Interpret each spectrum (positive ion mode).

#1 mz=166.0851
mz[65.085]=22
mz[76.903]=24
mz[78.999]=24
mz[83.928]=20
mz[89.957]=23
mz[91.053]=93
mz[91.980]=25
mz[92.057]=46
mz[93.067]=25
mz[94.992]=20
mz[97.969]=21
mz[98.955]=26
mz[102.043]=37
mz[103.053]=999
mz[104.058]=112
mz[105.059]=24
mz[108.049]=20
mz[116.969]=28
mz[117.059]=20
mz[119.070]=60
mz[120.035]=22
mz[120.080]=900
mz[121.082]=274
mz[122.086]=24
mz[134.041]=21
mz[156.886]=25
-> Tentative composition C9H12NO2+. A better scan would help confirm this. (p = 0.73). tR 33 s.
Assigned peaks: 120.080 C8H10N+ loss of CH2O2; 103.053 C8H7+ loss of CH5NO2; 91.053 C7H7+ loss of C2H5NO2

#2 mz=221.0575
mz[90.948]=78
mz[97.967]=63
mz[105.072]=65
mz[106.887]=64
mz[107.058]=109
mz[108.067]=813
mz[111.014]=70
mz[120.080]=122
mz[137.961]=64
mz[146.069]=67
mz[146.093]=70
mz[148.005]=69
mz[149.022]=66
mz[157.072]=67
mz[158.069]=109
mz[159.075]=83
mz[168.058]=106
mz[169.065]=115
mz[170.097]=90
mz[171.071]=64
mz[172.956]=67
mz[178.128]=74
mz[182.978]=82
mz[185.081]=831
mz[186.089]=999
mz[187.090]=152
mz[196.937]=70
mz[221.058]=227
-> Ion C10H10ClN4+, likely [M+H]+ of C10H9ClN4; structure open. A better scan would help confirm this. (p = 0.76). tR 34 s.
Assigned peaks: 221.058 C10H10ClN4+ (precursor); 185.081 C10H9N4+ loss of HCl; 158.069 C9H8N3+ loss of CH2ClN; 146.069 C8H8N3+ loss of C2H2ClN; 120.080 C8H10N+ loss of C2ClN3

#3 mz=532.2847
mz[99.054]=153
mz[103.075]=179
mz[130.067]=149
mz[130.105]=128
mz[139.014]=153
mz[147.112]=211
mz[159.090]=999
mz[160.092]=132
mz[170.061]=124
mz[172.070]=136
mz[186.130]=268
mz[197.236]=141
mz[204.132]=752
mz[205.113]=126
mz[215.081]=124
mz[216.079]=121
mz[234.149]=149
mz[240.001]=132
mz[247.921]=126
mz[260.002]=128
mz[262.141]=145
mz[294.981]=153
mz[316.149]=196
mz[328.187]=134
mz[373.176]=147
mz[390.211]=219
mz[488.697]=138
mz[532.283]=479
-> Tentative composition C25H38N7O6+. A better scan would help confirm this. (p = 0.73). tR 51 s.
Assigned peaks: 532.283 C25H38N7O6+ (precursor); 234.149 C14H20NO2+; 216.079 C16H10N+; 215.081 C12H11N2O2+; 172.070 C6H10N3O3+; 159.090 C10H11N2+; 147.112 C6H15N2O2+; 139.014 C5H3N2O3+; 103.075 C5H11O2+; 99.054 C4H7N2O+
Chance of each structure for C25H37N7O6 [M+H]+: CC(N)C(=O)NC(C)C(=O)NC(Cc1c[nH]c2ccccc12)C(=O)NCC(=O)NC(CCCCN)C(=O)O: 43%; none of these: 57%

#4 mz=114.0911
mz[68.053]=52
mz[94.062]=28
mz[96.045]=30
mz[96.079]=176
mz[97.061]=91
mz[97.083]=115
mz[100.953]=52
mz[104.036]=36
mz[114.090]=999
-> Tentative composition C6H12NO+. A better scan would help confirm this. tR 56 s.

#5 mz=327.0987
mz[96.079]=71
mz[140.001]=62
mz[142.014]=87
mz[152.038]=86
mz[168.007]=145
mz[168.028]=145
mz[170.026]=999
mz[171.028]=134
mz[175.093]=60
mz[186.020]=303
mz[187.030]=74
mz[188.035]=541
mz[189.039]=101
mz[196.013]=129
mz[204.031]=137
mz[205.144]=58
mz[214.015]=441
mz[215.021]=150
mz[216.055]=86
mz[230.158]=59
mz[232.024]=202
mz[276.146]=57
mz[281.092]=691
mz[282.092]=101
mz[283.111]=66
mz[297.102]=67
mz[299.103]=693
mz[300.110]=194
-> Losses from the precursor: CO to 299.103, CH2O2 to 281.092. Formula candidates: C14H19N2O5S+ (score 0.24, explains 91%). tR 58 s.

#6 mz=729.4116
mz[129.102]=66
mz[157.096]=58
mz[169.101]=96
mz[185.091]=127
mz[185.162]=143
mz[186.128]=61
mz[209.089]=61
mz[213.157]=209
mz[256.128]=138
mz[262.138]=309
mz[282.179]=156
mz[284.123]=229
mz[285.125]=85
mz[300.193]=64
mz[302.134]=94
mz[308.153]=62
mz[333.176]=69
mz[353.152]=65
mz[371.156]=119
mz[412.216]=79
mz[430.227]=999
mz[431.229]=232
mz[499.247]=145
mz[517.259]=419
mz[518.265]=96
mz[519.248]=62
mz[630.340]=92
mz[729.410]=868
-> Ion C32H57N8O11+, likely [M+H]+ of C32H56N8O11; structure open. (p = 0.76). tR 61 s.
Assigned peaks: 729.410 C32H57N8O11+ (precursor); 630.340 C27H48N7O10+ loss of C5H9NO; 308.153 C10H22N5O6+; 282.179 C14H24N3O3+; 186.128 C13H16N+; 185.091 C8H13N2O3+; 169.101 C13H13+; 157.096 C7H13N2O2+; 129.102 C6H13N2O+
Chance of each structure for C32H56N8O11 [M+H]+: CC(C)CC(NC(=O)C(N)C(C)C)C(=O)NC(CO)C(=O)N1CCCC1C(=O)NC(C)C(=O)NC(CC(=O)O)C(=O)NC(CCCCN)C(=O)O: 30%; CCC(C)C(NC(=O)C(N)C(C)C)C(=O)NC(CO)C(=O)N1CCCC1C(=O)NC(C)C(=O)NC(CC(=O)O)C(=O)NC(CCCCN)C(=O)O (in silico): 3%; none of these: 67%

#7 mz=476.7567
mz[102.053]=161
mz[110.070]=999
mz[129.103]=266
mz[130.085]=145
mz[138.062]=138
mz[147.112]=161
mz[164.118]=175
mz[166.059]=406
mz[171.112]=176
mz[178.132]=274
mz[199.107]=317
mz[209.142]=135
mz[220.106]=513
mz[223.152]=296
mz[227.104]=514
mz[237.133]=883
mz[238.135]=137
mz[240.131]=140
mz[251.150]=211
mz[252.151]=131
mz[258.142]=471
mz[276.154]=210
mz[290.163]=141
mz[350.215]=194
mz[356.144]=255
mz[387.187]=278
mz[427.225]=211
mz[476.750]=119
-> Low-mass fragments fit 129.103 C6H13N2O+, 102.053 C4H8NO2+. tR 135 s.

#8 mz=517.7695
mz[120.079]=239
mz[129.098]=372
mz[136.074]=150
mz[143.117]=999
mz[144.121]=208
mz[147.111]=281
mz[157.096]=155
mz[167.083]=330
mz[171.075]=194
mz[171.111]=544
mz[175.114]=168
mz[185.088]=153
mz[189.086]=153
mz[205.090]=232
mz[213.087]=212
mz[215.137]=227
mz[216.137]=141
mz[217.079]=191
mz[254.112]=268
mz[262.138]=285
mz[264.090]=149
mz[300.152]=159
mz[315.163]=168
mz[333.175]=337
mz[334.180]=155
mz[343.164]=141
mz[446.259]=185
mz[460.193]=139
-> Low-mass fragments fit 147.111 C6H15N2O2+. tR 145 s.

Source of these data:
Species: Homo sapiens
MS platform: maXis
Material: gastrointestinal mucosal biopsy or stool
Method: organic extract, maXis
Study: Human dataset
Accession: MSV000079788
